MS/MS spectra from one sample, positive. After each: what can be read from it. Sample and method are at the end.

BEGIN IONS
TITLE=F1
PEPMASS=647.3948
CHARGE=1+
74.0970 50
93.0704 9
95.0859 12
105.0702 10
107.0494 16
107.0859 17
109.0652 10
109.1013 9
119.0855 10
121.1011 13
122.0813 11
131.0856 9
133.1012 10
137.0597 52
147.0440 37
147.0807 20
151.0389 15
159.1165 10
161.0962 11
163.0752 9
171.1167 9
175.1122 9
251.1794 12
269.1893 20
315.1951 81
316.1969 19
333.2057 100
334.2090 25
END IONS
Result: Ion formula probably C40H55O7+. This ion alone may not settle the call. Retention time: 6.0 min.
Peaks: 93.0704: C7H9+; 95.0859: C7H11+; 105.0702: C8H9+; 107.0494: C7H7O+; 107.0859: C8H11+; 109.0652: C7H9O+; 109.1013: C8H13+; 119.0855: C9H11+; 137.0597: C8H9O2+; 147.0440: C9H7O2+; 151.0389: C8H7O3+; 161.0962: C11H13O+; 163.0752: C10H11O2+; 175.1122: C12H15O+; 251.1794: C19H23+; 269.1893: C19H25O+; 315.1951: C20H27O3+; 333.2057: C20H29O4+

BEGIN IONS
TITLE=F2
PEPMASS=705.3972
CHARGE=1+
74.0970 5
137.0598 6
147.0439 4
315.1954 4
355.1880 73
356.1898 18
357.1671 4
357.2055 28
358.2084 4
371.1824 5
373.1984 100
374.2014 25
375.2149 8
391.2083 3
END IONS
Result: Ion formula probably C40H58NaO9+. This ion alone may not settle the call. Retention time: 6.0 min.
Peaks: 137.0598: C8H9O2+; 147.0439: C9H7O2+; 315.1954: C20H27O3+; 355.1880: C20H28NaO4+; 357.2055: C22H29O4+; 371.1824: C20H28NaO5+; 373.1984: C20H30NaO5+; 375.2149: C20H32NaO5+

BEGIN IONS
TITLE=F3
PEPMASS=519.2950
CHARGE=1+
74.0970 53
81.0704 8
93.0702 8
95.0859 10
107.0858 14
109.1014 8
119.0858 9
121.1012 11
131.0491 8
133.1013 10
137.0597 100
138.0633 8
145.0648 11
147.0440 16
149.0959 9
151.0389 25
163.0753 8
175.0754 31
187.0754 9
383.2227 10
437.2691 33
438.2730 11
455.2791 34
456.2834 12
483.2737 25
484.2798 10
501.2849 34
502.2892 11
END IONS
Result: Losses from the precursor: H2O to 501.2849, 2 H2O to 483.2737, CH2O2 + H2O to 455.2791. Small ions: 151.0389 C8H7O3+, 119.0858 C9H11+, 109.1014 C8H13+, 107.0858 C8H11+, 95.0859 C7H11+, 93.0702 C7H9+, 81.0704 C6H9+. No confident formula. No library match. Retention time: 6.0 min.

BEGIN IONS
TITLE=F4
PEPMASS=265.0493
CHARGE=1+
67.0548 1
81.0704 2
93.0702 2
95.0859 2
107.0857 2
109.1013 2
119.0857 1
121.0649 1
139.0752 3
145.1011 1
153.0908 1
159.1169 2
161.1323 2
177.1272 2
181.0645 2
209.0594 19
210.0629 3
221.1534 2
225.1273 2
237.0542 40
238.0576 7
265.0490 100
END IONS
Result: C16H9O4+; most likely C16H8O4 as [M+H]+. No structure assigned. Retention time: 6.1 min.
Peaks: 181.0645: C13H9O+; 209.0594: C14H9O2+; 237.0542: C15H9O3+; 265.0490: C16H9O4+ (precursor)

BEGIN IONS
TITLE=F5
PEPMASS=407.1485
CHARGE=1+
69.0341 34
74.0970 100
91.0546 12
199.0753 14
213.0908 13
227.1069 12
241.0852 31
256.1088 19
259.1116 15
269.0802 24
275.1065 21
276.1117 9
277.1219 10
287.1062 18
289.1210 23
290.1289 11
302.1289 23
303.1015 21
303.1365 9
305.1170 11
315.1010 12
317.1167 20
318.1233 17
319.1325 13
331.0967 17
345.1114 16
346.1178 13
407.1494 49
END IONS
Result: Likely metal adduct ion. Retention time: 6.1 min.

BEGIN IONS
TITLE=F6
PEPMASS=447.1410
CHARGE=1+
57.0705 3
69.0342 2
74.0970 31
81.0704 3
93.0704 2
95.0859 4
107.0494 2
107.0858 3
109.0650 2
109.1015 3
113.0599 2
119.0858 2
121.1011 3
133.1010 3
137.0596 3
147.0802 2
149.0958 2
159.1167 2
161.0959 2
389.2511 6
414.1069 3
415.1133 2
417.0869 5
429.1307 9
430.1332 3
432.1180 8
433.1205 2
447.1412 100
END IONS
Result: Losses from the precursor: H2O to 429.1307. Small ions: 161.0959 C11H13O+, 119.0858 C9H11+, 113.0599 C6H9O2+, 109.1015 C8H13+, 109.0650 C7H9O+, 107.0858 C8H11+, 107.0494 C7H7O+, 95.0859 C7H11+, 93.0704 C7H9+, 81.0704 C6H9+. No confident formula. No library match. Retention time: 6.1 min.

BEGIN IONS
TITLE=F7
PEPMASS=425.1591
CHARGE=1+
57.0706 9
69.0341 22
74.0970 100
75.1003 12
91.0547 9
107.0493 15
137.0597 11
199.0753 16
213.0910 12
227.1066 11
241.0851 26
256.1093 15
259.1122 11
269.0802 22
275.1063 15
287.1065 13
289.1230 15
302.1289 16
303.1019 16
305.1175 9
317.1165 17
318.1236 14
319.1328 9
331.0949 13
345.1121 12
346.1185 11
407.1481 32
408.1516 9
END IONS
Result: Losses from the precursor: H2O to 407.1481. Small ions: 107.0493 C7H7O+, 91.0547 C7H7+. No confident formula. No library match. Retention time: 6.1 min.

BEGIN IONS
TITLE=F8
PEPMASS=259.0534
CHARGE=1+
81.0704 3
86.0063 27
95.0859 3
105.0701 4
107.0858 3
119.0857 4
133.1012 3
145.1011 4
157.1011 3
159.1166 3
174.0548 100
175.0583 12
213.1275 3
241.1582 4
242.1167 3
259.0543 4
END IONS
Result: Ion formula probably C13H11N2O2S+. Retention time: 6.1 min.
Peaks: 86.0063: C3H4NS+; 174.0548: C10H8NO2+; 259.0543: C13H11N2O2S+ (precursor)

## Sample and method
Source given for the study: environmental samples
Acquired on: Q Exactive HF
Preparation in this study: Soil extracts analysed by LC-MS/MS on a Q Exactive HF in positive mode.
Method: positive mode LC-MS/MS, Q Exactive HF
Material: forest soil
Setting: forest
Data set: Tuebingen Forest Soil Meta-Metabolome
Tags: Soil, Meta-Metabolome
Accession: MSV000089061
